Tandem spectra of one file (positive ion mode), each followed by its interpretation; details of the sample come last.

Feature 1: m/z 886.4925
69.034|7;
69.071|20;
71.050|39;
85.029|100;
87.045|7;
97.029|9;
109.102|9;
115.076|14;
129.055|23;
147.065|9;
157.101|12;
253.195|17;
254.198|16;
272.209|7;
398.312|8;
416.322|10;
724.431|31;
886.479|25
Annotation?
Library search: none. No formula scored well. Fragments with one fitting formula: 157.101 C12H13+, 129.055 C6H9O3+, 115.076 C6H11O2+, 109.102 C8H13+, 87.045 C4H7O2+, 85.029 C4H5O2+, 69.071 C5H9+. Retention 131 s.

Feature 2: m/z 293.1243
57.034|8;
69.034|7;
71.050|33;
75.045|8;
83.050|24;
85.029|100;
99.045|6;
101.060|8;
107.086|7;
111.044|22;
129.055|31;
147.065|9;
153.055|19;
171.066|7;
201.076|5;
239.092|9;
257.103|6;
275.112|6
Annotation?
Tentative composition C12H21O8+. A better scan would help confirm this. Retention 140 s.
Peak formulas, by exact mass: m/z 57.034 C3H5O+; m/z 69.034 C4H5O+; m/z 71.050 C4H7O+; m/z 75.045 C3H7O2+; m/z 83.050 C5H7O+; m/z 85.029 C4H5O2+; m/z 99.045 C5H7O2+; m/z 101.060 C5H9O2+; m/z 107.086 C8H11+; m/z 111.044 C6H7O2+; m/z 129.055 C6H9O3+; m/z 147.065 C6H11O4+; m/z 153.055 C8H9O3+; m/z 171.066 C8H11O4+; m/z 201.076 C9H13O5+ loss of C3H8O3; m/z 239.092 C12H15O5+ loss of 3 H2O; m/z 257.103 C12H17O6+ loss of 2 H2O

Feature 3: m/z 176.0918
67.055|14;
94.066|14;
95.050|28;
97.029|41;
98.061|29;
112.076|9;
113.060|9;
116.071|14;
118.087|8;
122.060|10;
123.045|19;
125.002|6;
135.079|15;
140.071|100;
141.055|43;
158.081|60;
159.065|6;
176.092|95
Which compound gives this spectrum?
Ion C7H14NO4+, likely [M+H]+ of C7H13NO4; structure open. Retention 277 s.
Peak formulas, by exact mass: m/z 67.055 C5H7+; m/z 94.066 C6H8N+ loss of CH6O4; m/z 95.050 C6H7O+ loss of CH7NO3; m/z 97.029 C5H5O2+ loss of C2H9NO2; m/z 98.061 C5H8NO+ loss of C2H6O3; m/z 112.076 C6H10NO+ loss of CH2O2 + H2O; m/z 113.060 C6H9O2+ loss of CH5NO2; m/z 116.071 C5H10NO2+ loss of C2H4O2; m/z 118.087 C5H12NO2+ loss of C2H2O2; m/z 122.060 C7H8NO+ loss of 3 H2O; m/z 123.045 C7H7O2+ loss of 2 H2O + NH3; m/z 140.071 C7H10NO2+ loss of 2 H2O; m/z 141.055 C7H9O3+ loss of H2O + NH3; m/z 158.081 C7H12NO3+ loss of H2O; m/z 159.065 C7H11O4+ loss of NH3; m/z 176.092 C7H14NO4+ precursor
Ranked candidates for C7H13NO4 [M+H]+: 0.07 Calistegin B2, OC1C2CCC(O)(N2)C(O)C1O; 0.06 3,5-dihydroxy-7-iminoheptanoic acid, N=CCC(O)CC(O)CC(=O)O; 0.87 something else

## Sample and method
Species: Solanum tuberosum
Acquired on: Orbitrap
Extract: methanol with 1% acetic acid
Material: tuber skin (periderm)
Keywords: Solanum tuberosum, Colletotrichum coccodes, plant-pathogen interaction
